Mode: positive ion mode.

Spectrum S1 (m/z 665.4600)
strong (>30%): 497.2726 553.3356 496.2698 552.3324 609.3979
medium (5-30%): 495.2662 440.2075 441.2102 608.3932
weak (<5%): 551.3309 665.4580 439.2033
Tentative composition C42H64O4P+. The selected precursor is its M+2 isotope peak. It comes off at 58.2 min.

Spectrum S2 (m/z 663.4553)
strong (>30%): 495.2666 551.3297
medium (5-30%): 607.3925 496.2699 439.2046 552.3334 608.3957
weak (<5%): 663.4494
Assigned ions: 607.3925 C38H56O4P+, 551.3297 C34H48O4P+, 495.2666 C30H40O4P+, 439.2046 C26H32O4P+. [M+H]+ of C42H63O4P; probably Tris(2,4-di-tert-butylphenyl)phosphate, CC(C)(C)c1ccc(OP(=O)(Oc2ccc(C(C)(C)C)cc2C(C)(C)C)Oc2ccc(C(C)(C)C)cc2C(C)(C)C)c(C(C)(C)C)c1 or a near isomer. Class: Organic phosphoric acids and derivatives. (p = 0.75). It comes off at 58.2 min.
Candidates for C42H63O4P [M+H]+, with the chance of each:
Tris(2,4-di-tert-butylphenyl)phosphate, CC(C)(C)c1ccc(OP(=O)(Oc2ccc(C(C)(C)C)cc2C(C)(C)C)Oc2ccc(C(C)(C)C)cc2C(C)(C)C)c(C(C)(C)C)c1 (0.47)
none of these (0.53)

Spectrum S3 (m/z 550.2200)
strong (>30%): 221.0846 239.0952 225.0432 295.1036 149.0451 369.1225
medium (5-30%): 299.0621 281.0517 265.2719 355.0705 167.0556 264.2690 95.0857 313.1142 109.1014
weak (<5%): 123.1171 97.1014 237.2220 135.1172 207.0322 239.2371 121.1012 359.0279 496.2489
Low-mass fragments fit 109.1014 C8H13+, 95.0857 C7H11+. It comes off at 58.4 min.

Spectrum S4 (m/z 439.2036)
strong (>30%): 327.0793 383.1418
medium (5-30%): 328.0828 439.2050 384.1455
Peaks explained: 383.1418 C22H24O4P+, 327.0793 C18H16O4P+. C26H32O4P+; most likely C26H31O4P as [M+H]+. No structure assigned. (p = 0.78). It comes off at 58.4 min.
Candidates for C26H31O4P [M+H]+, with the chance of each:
bis(4-tert-butylphenyl) phenyl phosphate, CC(C)(C)c1ccc(OP(=O)(Oc2ccccc2)Oc2ccc(C(C)(C)C)cc2)cc1 (0.30)
bis(2-tert-butylphenyl) phenyl phosphate, CC(C)(C)c1ccccc1OP(=O)(Oc1ccccc1)Oc1ccccc1C(C)(C)C (0.12)
(2,4-ditert-butylphenyl) diphenyl phosphate, CC(C)(C)c1ccc(OP(=O)(Oc2ccccc2)Oc2ccccc2)c(C(C)(C)C)c1 (0.03)
none of these (0.55)

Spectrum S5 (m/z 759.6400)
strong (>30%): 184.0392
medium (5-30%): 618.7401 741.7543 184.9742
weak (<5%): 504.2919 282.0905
Tentative composition C43H88N2O6P+. This scan alone may not settle the call. It comes off at 58.6 min.

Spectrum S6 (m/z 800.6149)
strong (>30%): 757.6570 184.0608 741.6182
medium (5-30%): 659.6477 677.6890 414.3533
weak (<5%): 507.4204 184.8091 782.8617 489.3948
Tentative composition C45H87NO8P+. Class: Glycerophospholipids. This scan alone may not settle the call. (p = 0.80). It comes off at 58.7 min.

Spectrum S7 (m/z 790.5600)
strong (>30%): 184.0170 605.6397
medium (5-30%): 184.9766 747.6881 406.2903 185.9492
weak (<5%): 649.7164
Tentative composition C42H81NO10P+. (p = 0.70). It comes off at 58.6 min.

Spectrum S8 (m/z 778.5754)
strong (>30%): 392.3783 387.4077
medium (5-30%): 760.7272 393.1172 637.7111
Tentative composition C45H81NO7P+. Much of the strong signal is not assigned to this ion. It comes off at 58.7 min.

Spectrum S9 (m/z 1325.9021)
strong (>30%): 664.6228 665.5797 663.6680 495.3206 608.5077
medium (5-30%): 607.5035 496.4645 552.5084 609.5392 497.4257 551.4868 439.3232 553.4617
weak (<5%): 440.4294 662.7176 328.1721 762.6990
Tentative composition C84H127O8P2+. Another ion of the same compound would help confirm this. Much of the strong signal is not assigned to this ion. It comes off at 58.4 min.

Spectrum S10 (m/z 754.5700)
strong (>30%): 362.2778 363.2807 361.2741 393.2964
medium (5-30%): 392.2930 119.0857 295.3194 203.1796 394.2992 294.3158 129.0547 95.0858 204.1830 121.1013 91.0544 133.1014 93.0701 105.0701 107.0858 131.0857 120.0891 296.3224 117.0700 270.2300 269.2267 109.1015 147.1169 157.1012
Low-mass fragments fit 133.1014 C10H13+, 121.1013 C9H13+, 119.0857 C9H11+, 95.0858 C7H11+, 91.0544 C7H7+. It comes off at 58.2 min.

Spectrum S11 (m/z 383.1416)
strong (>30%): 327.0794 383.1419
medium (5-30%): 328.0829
C22H24O4P+; most likely C22H23O4P as [M+H]+. No structure assigned. This scan alone may not settle the call. (p = 0.92). It comes off at 58.5 min.
Candidates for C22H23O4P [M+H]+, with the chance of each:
(2-tert-butylphenyl) diphenyl phosphate, CC(C)(C)c1ccccc1OP(=O)(Oc1ccccc1)Oc1ccccc1 (0.28)
(4-tert-butylphenyl) diphenyl phosphate, CC(C)(C)c1ccc(OP(=O)(Oc2ccccc2)Oc2ccccc2)cc1 (0.20)
none of these (0.52)

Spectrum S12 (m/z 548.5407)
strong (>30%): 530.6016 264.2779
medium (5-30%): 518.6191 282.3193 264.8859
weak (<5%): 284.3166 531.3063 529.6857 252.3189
Ion formula C36H70NO2+; adduct and structure open. This scan alone may not settle the call. Much of the strong signal is not assigned to this ion. It comes off at 58.6 min.

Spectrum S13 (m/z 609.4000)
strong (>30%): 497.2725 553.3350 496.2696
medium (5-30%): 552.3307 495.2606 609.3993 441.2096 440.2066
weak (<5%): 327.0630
Tentative composition C38H56O4P+. The selected precursor is its M+2 isotope peak. It comes off at 58.4 min.

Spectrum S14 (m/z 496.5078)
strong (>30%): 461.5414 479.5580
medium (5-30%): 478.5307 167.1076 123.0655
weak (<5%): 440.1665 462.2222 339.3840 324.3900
Reads as inorganic or metal-containing ion. This scan alone may not settle the call. (p = 0.74). It comes off at 57.7 min.

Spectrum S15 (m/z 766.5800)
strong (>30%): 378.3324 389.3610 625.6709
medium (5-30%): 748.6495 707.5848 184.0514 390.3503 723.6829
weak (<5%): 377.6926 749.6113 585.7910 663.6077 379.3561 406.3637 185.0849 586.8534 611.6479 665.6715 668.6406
Ion formula C44H81NO7P+; adduct and structure open. This scan alone may not settle the call. Much of the strong signal is not assigned to this ion. It comes off at 58.5 min.

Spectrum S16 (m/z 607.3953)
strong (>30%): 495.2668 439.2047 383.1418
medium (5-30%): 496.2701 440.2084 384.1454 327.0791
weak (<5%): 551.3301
Fragment formulas: 495.2668 C30H40O4P+, 439.2047 C26H32O4P+. C38H56O4P+; most likely C38H55O4P as [M+H]+. No structure assigned. Class: Organic phosphoric acids and derivatives. (p = 0.85). It comes off at 58.3 min.
Candidates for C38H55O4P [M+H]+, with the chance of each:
CC(C)(C)c1ccc(OP(=O)(Oc2ccc(C(C)(C)C)cc2C(C)(C)C)Oc2ccc(C(C)(C)C)cc2C(C)(C)C)cc1 (in silico) (0.20)
none of these (0.80)

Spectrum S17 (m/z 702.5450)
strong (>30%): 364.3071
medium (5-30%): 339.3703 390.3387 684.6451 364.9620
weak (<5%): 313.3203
Ion formula C39H77NO7P+; adduct and structure open. This scan alone may not settle the call. It comes off at 57.6 min.

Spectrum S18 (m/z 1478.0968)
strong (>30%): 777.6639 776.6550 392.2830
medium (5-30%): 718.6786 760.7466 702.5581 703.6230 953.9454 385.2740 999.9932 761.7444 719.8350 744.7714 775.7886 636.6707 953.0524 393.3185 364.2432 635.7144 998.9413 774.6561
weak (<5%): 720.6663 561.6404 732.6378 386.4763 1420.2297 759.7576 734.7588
Tentative composition C82H156N2NaO14P2+. Another ion of the same compound would help confirm this. Much of the strong signal is not assigned to this ion. It comes off at 57.8 min.

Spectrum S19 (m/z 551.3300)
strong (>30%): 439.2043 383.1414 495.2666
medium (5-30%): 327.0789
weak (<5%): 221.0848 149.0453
Fragment formulas: 495.2666 C30H40O4P+, 439.2043 C26H32O4P+, 383.1414 C22H24O4P+. [M+H]+ of C34H47O4P; a weak lead is bis(2,4-ditert-butylphenyl) phenyl phosphate, CC(C)(C)c1ccc(OP(=O)(Oc2ccccc2)Oc2ccc(C(C)(C)C)cc2C(C)(C)C)c(C(C)(C)C)c1 or something close to it. Class: Organic phosphoric acids and derivatives. (p = 0.52). It comes off at 58.3 min.
Candidates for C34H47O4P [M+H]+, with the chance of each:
bis(2,4-ditert-butylphenyl) phenyl phosphate, CC(C)(C)c1ccc(OP(=O)(Oc2ccccc2)Oc2ccc(C(C)(C)C)cc2C(C)(C)C)c(C(C)(C)C)c1 (0.36)
none of these (0.64)

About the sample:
Sample origin: Homo sapiens
Mass spectrometer: LTQ Orbitrap Velos
Study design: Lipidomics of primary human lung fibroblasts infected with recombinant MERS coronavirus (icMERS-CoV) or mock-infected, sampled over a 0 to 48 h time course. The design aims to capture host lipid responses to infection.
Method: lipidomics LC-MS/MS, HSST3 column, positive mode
Treatment: icMERS-CoV infection
Time: 24 h
Material: primary lung fibroblasts
Study: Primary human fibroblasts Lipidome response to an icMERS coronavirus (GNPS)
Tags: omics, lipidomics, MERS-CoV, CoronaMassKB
